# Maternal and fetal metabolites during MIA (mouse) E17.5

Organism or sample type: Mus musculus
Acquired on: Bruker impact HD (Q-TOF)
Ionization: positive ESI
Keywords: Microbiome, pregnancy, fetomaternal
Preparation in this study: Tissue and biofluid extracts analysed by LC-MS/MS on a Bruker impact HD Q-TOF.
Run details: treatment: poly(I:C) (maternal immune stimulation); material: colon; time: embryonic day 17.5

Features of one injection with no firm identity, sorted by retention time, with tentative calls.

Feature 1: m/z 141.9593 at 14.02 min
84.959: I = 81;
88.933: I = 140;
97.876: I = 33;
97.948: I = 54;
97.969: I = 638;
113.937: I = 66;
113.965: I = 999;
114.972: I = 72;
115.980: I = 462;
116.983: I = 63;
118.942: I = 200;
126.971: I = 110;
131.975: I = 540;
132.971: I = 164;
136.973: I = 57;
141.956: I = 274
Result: Reads as inorganic or metal-containing ion. Confidence 0.80.

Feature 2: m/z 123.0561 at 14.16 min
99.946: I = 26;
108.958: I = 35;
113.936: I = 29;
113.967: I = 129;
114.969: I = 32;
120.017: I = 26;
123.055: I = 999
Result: Best ion formula, uncertain: C6H7N2O+. This scan alone may not settle the call.

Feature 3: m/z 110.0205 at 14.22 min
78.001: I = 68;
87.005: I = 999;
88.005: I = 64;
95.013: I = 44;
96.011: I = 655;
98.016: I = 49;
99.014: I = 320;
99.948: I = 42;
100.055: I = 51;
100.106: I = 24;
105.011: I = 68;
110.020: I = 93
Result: Reads as magnesium adduct ion (MgC2H4N3O+). This scan alone may not settle the call. Confidence 0.90.
